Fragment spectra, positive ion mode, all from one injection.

add_spectrum(spectrum=1, parent_mz=536.3577, peaks={109.101: (4082, "C8H13+"), 147.117: (4480, "C11H15+"), 165.127: (4839, "C11H17O+"), 275.199: (3711, "C18H27O2+"), 303.193: (7773, "C19H27O3+"), 449.304: 2778, 467.315: 8662, 485.324: 10000, 501.320: (5088, "C30H45O6+ (H2O + NH3 lost)"), 519.331: (7373, "C30H47O7+ (NH3 lost)")})
Result: C30H50NO7+; most likely C30H46O7 as [M+NH4]+. No structure assigned. (p = 0.98). RT 3.3 min.

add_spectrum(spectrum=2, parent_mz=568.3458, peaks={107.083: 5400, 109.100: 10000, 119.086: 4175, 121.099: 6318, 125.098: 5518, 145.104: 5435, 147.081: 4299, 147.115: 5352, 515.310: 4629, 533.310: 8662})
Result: Tentative composition C30H50NO9+. RT 3.3 min.

add_spectrum(spectrum=3, parent_mz=536.3571, peaks={109.101: (4204, "C8H13+"), 147.116: (4124, "C11H15+"), 165.127: (5117, "C11H17O+"), 275.198: (3604, "C18H27O2+"), 303.194: (8149, "C19H27O3+"), 467.314: 7632, 483.309: (3579, "C30H43O5+ (2 H2O + NH3 lost)"), 485.326: 10000, 501.320: (5757, "C30H45O6+ (H2O + NH3 lost)"), 519.329: (7666, "C30H47O7+ (NH3 lost)")})
Result: C30H50NO7+; most likely C30H46O7 as [M+NH4]+. No structure assigned. (p = 0.98). RT 3.3 min.

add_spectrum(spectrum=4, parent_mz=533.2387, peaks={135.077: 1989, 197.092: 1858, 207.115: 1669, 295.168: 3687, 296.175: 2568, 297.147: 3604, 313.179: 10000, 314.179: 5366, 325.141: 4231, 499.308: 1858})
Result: Formula: undetermined. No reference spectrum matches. RT 3.4 min.

add_spectrum(spectrum=5, parent_mz=501.3203, peaks={109.101: (2333, "C8H13+"), 147.112: 1702, 149.099: 1918, 163.112: 1947, 181.122: (1967, "C11H17O2+"), 273.183: (1875, "C18H25O2+"), 447.285: (1600, "C30H39O3+ (3 H2O lost)"), 465.295: 4023, 483.310: (10000, "C30H43O5+ (H2O lost)"), 501.320: (9268, "C30H45O6+ (precursor)")})
Result: Tentative composition C30H45O6+. (p = 0.81). RT 3.4 min.

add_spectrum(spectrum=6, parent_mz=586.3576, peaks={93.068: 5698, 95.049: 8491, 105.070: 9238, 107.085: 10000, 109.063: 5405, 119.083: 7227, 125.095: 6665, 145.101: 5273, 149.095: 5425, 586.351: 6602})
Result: By mass alone: 145.101 C11H13+, 107.085 C8H11+, 105.070 C8H9+. Formula: undetermined. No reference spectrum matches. RT 3.4 min.

add_spectrum(spectrum=7, parent_mz=572.3787, peaks={81.071: 5210, 93.070: (5767, "C7H9+"), 105.070: (6909, "C8H9+"), 107.088: 8804, 109.100: 6772, 119.085: (10000, "C9H11+"), 133.101: 9702, 145.103: 6392, 147.115: (5430, "C11H15+"), 175.148: (8247, "C13H19+")})
Result: C30H54NO9+; most likely C30H50O9 as [M+NH4]+. No structure assigned. (p = 0.87). RT 3.4 min.

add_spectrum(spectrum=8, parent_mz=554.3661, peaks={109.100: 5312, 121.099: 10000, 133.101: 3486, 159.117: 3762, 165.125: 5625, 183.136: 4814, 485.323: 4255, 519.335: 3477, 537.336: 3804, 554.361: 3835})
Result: Tentative composition C30H52NO8+. This ion alone may not settle the call. RT 3.4 min.

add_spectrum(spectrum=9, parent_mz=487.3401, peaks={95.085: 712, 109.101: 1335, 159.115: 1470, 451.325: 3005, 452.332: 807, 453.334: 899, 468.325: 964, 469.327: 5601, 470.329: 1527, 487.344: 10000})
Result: Neutral losses: H2O to 469.327. By mass alone: 109.101 C8H13+, 95.085 C7H11+. Formula: undetermined. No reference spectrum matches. RT 3.4 min.

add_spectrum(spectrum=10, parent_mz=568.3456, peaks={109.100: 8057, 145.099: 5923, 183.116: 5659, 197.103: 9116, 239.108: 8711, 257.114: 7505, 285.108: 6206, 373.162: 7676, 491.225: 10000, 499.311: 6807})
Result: Tentative composition C30H50NO9+. A better scan would help confirm this. RT 3.5 min.

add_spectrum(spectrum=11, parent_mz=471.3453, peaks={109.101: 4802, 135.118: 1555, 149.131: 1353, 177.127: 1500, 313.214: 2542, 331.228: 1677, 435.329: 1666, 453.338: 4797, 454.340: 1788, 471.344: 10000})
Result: Composition C30H47O4+; not identified further. RT 3.5 min.

add_spectrum(spectrum=12, parent_mz=593.2574, peaks={219.117: (1967, "C17H15+"), 235.109: 1759, 237.126: (2455, "C17H17O+"), 265.126: (1842, "C11H21O7+"), 267.137: (1875, "C18H19O2+"), 277.120: (2101, "C19H17O2+"), 295.132: (4148, "C19H19O3+"), 297.148: (4546, "C19H21O3+"), 325.142: (10000, "C20H21O4+"), 399.177: (2869, "C23H27O6+")})
Result: Tentative composition C30H41O12+. (p = 0.79). RT 3.5 min.
Ranked candidates for C30H40O12 [M+H]+: CCCC(=O)OC1C=CC2(C)C(OC(C)=O)CC(OC(C)=O)C(C)=CC3OC(=O)C4(C)OC34C(OC(C)=O)C2C1(C)O: 0.04 | excavatolide B, CCCC(=O)OC1CC(C)=CC2OC(=O)C3(C)OC23C2(OC(C)=O)C3C(C)C(O)CC(OC(C)=O)C3(C)C12OC(C)=O: 0.04 | briaranolide D, CCCC(=O)OC1C(C)=CC2OC(=O)C3(C)OC23C(OC(C)=O)C2C(C)=CCC(OC(C)=O)C2(C)C(OC(C)=O)C1O: 0.04 | not listed: 0.88

add_spectrum(spectrum=13, parent_mz=610.2853, peaks={237.128: 1148, 265.120: (1289, "C18H17O2+"), 267.136: (2172, "C18H19O2+"), 277.119: 1477, 295.132: (2529, "C19H19O3+"), 297.149: (3479, "C19H21O3+"), 325.142: (10000, "C20H21O4+"), 326.147: 1339, 399.178: (4536, "C23H27O6+"), 459.204: (1185, "C28H29NO5+•")})
Result: C30H44NO12+; most likely C30H40O12 as [M+NH4]+. No structure assigned. (p = 0.81). RT 3.5 min.
Ranked candidates for C30H40O12 [M+NH4]+: briaranolide D, CCCC(=O)OC1C(C)=CC2OC(=O)C3(C)OC23C(OC(C)=O)C2C(C)=CCC(OC(C)=O)C2(C)C(OC(C)=O)C1O: 0.04 | CCCC(=O)OC1CC(C)=CC2OC(=O)C3(C)OC23C(OC(C)=O)C2C(C)C(=O)CC(OC(C)=O)C2(C)C1OC(C)=O: 0.04 | excavatolide B, CCCC(=O)OC1CC(C)=CC2OC(=O)C3(C)OC23C2(OC(C)=O)C3C(C)C(O)CC(OC(C)=O)C3(C)C12OC(C)=O: 0.03 | CCCC(=O)OC1C=CC2(C)C(OC(C)=O)CC(OC(C)=O)C(C)=CC3OC(=O)C4(C)OC34C(OC(C)=O)C2C1(C)O: 0.03 | not listed: 0.86

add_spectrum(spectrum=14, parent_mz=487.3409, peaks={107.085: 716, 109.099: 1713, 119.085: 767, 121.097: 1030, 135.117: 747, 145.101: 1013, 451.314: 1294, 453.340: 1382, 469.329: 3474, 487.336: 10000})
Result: Composition C30H47O5+; not identified further. RT 3.6 min.

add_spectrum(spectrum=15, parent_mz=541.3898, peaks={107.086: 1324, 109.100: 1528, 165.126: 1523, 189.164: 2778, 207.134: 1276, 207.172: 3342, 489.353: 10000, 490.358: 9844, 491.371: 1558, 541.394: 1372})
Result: Composition C30H54NO7+; not identified further. The selected precursor is its M+1 isotope peak. RT 3.6 min.

add_spectrum(spectrum=16, parent_mz=519.3314, peaks={109.100: (1320, "C8H13+"), 167.107: 724, 181.118: 786, 211.138: 859, 467.316: 1361, 483.313: 1472, 485.322: 1487, 501.320: (4927, "C31H41N4O2+ (H2O lost)"), 502.327: (1250, "C31H42N4O2+•"), 519.330: (10000, "C31H43N4O3+ (precursor)")})
Result: Tentative composition C31H43N4O3+. (p = 0.85). RT 3.6 min.

add_spectrum(spectrum=17, parent_mz=952.5082, peaks={81.070: (7314, "C6H9+"), 109.101: (10000, "C8H13+"), 133.101: 5552, 147.079: (5493, "C10H11O+"), 169.105: 4282, 193.124: 5288, 229.143: (8789, "C12H21O4+"), 241.142: (5000, "C13H21O4+"), 273.182: 4836, 952.505: (8584, "C45H78NO20+ (precursor)")})
Result: Tentative composition C45H78NO20+. Class: Steroids and steroid derivatives. (p = 0.86). RT 3.6 min.

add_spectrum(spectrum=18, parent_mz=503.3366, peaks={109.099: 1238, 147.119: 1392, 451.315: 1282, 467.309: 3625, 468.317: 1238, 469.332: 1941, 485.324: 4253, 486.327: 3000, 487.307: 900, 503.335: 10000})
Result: Composition C30H47O6+; not identified further. RT 3.6 min.

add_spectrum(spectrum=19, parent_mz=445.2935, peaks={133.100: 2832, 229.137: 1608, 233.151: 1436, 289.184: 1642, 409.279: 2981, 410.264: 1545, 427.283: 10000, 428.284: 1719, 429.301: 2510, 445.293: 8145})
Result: Tentative composition C27H41O5+. RT 3.6 min.

add_spectrum(spectrum=20, parent_mz=386.2529, peaks={93.070: (2847, "C7H9+"), 95.085: (2542, "C7H11+"), 105.069: (2561, "C8H9+"), 119.083: 2678, 121.100: 4026, 133.099: 3364, 135.115: 2639, 139.111: (10000, "C9H15O+"), 145.098: 2690, 159.076: 2527})
Result: Tentative composition C20H36NO6+. (p = 0.68). RT 3.6 min.

add_spectrum(spectrum=21, parent_mz=536.3576, peaks={109.101: (5449, "C8H13+"), 163.112: (1287, "C11H15O+"), 181.122: (1332, "C11H17O2+"), 193.121: (1461, "C12H17O2+"), 467.313: 4565, 483.308: (3679, "C30H43O5+ (2 H2O + NH3 lost)"), 485.324: 10000, 486.325: 1379, 501.319: (3904, "C30H45O6+ (H2O + NH3 lost)"), 519.329: (5288, "C30H47O7+ (NH3 lost)")})
Result: C30H50NO7+; most likely C30H46O7 as [M+NH4]+. No structure assigned. (p = 0.97). RT 3.7 min.

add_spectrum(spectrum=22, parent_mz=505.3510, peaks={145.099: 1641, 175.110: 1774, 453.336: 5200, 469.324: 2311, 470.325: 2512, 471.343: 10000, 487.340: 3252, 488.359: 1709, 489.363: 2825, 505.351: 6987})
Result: Composition C30H49O6+; not identified further. RT 3.7 min.

add_spectrum(spectrum=23, parent_mz=654.2904, peaks={124.039: (10000, "C6H6NO2+"), 251.141: (939, "C18H19O+"), 263.140: (1145, "C19H19O+"), 279.135: (1133, "C19H19O2+"), 281.152: (1528, "C19H21O2+"), 291.138: (1501, "C20H19O2+"), 309.147: (5493, "C20H21O3+"), 383.182: (984, "C23H27O5+"), 397.201: (1006, "C24H29O5+"), 654.290: (868, "C35H44NO11+ (precursor)")})
Result: C35H44NO11+; most likely C35H43NO11 as [M+H]+. No structure assigned. Class: Carboxylic acids and derivatives. (p = 0.73). RT 3.7 min.

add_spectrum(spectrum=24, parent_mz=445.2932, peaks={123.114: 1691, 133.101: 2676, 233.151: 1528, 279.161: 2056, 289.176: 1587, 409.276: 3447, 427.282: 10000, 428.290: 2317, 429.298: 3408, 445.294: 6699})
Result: Tentative composition C27H41O5+. RT 3.7 min.

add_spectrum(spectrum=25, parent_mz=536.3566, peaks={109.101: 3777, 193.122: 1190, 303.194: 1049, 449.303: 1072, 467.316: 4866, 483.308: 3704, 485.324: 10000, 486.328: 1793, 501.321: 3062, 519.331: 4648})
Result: C30H50NO7+; most likely C30H46O7 as [M+NH4]+. No structure assigned. RT 3.7 min.

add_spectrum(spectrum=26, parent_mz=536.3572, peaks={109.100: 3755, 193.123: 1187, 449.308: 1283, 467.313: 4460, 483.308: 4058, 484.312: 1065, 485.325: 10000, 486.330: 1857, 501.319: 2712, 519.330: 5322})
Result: C30H50NO7+; most likely C30H46O7 as [M+NH4]+. No structure assigned. RT 3.7 min.

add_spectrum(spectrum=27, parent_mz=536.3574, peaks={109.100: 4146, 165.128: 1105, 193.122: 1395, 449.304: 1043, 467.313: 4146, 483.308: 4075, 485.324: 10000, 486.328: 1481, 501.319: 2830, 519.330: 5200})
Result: C30H50NO7+; most likely C30H46O7 as [M+NH4]+. No structure assigned. RT 3.8 min.

add_spectrum(spectrum=28, parent_mz=582.2904, peaks={175.110: 7988, 223.109: 2568, 253.123: 7212, 265.160: 3164, 283.167: (4167, "C19H23O2+"), 293.157: (3494, "C13H25O7+"), 311.161: (10000, "C20H23O3+"), 371.182: (4253, "C22H27O5+"), 385.200: (6592, "C23H29O5+"), 431.200: 3359})
Result: C29H44NO11+; most likely C29H40O11 as [M+NH4]+. No structure assigned. A better scan would help confirm this. (p = 0.71). RT 3.8 min.
Ranked candidates for C29H40O11 [M+NH4]+: CCC(=O)OC1CC(OC(C)=O)C2(C)C(OC(C)=O)CCC(C)=CC3OC(=O)C4(C)OC34C(OC(C)=O)C2C1C: 0.06 | Frajunolide j, C=C1C(OC(=O)CC)CC(OC(C)=O)C2(C)C(OC(C)=O)CCC(C)=CC3OC(=O)C(C)C3(O)C(OC(C)=O)C12: 0.06 | not listed: 0.88

add_spectrum(spectrum=29, parent_mz=536.3568, peaks={109.100: (4058, "C8H13+"), 193.121: (1130, "C12H17O2+"), 449.299: 918, 467.314: 3960, 483.308: (4744, "C30H43O5+ (2 H2O + NH3 lost)"), 485.324: 10000, 486.327: 1843, 501.317: (2183, "C30H45O6+ (H2O + NH3 lost)"), 519.330: (4790, "C30H47O7+ (NH3 lost)"), 520.329: 910})
Result: C30H50NO7+; most likely C30H46O7 as [M+NH4]+. No structure assigned. (p = 0.97). RT 3.8 min.

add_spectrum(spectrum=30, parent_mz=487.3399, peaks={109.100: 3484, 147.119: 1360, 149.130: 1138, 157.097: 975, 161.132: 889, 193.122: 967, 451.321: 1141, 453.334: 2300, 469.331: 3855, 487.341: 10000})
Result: Composition C30H47O5+; not identified further. RT 3.8 min.

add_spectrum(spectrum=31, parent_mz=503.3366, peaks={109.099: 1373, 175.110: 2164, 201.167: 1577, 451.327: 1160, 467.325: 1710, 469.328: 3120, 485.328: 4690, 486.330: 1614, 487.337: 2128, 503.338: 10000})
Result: Composition C30H47O6+; not identified further. RT 3.8 min.

add_spectrum(spectrum=32, parent_mz=538.3726, peaks={109.101: (3257, "C8H13+"), 121.100: 2125, 133.101: 1704, 147.118: 1473, 207.172: (1510, "C14H23O+"), 469.330: 3237, 487.340: 10000, 503.332: (2119, "C30H47O6+ (H2O + NH3 lost)"), 521.343: (3762, "C30H49O7+ (NH3 lost)"), 538.370: (4373, "C30H52NO7+ (precursor)")})
Result: Composition C30H52NO7+; not identified further. (p = 1.00). RT 3.9 min.

add_spectrum(spectrum=33, parent_mz=554.3669, peaks={107.085: (3726, "C8H11+"), 109.100: (4541, "C8H13+"), 121.100: 7104, 147.116: (3018, "C11H15+"), 161.132: 3376, 165.126: (6011, "C11H17O+"), 275.201: 2681, 303.194: (10000, "C19H27O3+"), 321.206: (3118, "C19H29O4+"), 337.201: (2979, "C19H29O5+")})
Result: C30H52NO8+; most likely C30H48O8 as [M+NH4]+. No structure assigned. (p = 0.81). RT 3.9 min.

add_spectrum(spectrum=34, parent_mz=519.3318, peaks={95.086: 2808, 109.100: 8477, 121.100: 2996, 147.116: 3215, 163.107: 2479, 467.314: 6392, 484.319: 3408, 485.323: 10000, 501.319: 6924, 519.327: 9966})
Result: Tentative composition C30H47O7+. A better scan would help confirm this. RT 3.9 min.

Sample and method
Organism: Euphorbia myrsinites
Acquired on: Maxis II q-TOF
Preparation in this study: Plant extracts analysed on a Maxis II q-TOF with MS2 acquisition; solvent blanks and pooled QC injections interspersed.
Title: Various plant parts
Accession: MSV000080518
